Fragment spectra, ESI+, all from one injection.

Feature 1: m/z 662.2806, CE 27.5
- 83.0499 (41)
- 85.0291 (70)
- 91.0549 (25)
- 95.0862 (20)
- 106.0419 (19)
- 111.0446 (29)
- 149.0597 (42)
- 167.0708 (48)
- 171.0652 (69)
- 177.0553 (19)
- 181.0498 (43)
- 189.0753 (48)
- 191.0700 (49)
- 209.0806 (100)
Low-mass fragments fit 167.0708 C9H11O3+, 111.0446 C6H7O2+, 95.0862 C7H11+, 91.0549 C7H7+, 85.0291 C4H5O2+. Possible markers: 91.0549 (benzyl or tropylium).

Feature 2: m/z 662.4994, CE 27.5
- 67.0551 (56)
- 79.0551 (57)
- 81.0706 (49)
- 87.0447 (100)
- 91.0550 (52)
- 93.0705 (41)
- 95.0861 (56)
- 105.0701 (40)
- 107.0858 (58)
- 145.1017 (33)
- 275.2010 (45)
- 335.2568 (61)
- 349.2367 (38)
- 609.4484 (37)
Ion formula probably C39H68NO7+. Confidence 0.59.

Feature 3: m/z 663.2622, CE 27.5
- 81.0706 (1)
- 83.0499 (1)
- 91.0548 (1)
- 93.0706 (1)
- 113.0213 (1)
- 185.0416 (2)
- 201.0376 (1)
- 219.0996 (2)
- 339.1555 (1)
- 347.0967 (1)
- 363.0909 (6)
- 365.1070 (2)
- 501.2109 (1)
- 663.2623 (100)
Precursor loses C6H10O5 to 501.2109, C12H20O10 to 339.1555. Ion formula probably C31H44NaO14+. Confidence 0.87.

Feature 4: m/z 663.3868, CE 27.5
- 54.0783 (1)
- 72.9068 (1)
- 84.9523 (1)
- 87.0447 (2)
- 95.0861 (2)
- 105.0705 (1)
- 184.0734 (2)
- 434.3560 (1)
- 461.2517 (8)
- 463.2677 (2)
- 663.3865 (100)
Ion formula probably C38H56NaO8+. Confidence 0.74.

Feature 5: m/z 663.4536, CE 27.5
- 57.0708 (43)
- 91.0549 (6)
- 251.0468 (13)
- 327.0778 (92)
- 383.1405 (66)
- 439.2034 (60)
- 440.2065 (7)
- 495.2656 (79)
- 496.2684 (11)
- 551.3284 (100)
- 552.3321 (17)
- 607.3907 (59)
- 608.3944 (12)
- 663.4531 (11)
Precursor loses C4H8 to 607.3907. Low-mass fragments fit 91.0549 C7H7+.

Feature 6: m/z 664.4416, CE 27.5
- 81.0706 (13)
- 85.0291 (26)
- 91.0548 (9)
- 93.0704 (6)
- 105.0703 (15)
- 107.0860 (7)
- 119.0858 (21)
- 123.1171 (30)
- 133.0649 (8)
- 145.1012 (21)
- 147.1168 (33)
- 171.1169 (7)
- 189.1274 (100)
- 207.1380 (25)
Likely formula C37H58O9 ([M+NH4]+, ion C37H62NO9+). Confidence 0.79.

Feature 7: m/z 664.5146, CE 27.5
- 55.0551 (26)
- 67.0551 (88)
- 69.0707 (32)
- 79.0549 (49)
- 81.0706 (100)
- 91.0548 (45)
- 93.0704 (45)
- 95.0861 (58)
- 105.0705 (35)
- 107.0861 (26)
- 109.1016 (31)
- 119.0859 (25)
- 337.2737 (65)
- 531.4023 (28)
Ion formula probably C39H70NO7+.

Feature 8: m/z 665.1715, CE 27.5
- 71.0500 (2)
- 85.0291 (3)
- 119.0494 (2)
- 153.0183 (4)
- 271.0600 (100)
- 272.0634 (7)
[M+H]+ of C30H32O17; a weak lead is Apigenin 7-(6''-malonylneohesperidoside), CC1OC(OC2C(Oc3cc(O)c4c(=O)cc(-c5ccc(O)cc5)oc4c3)OC(COC(=O)CC(=O)O)C(O)C2O)C(O)C(O)C1O or something close to it. Likely class: Flavonoids. Confidence 0.52.
Structure candidates for C30H32O17 [M+H]+, most likely first: Apigenin 7-(6''-malonylneohesperidoside), CC1OC(OC2C(Oc3cc(O)c4c(=O)cc(-c5ccc(O)cc5)oc4c3)OC(COC(=O)CC(=O)O)C(O)C2O)C(O)C(O)C1O: 29%; other: 71%

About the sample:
Study organism: Platycodon grandiflorus
Instrument: Q Exactive
Title: Reference metabolome of Platycodon grandiflorus, several tissues, redundant spectra removed
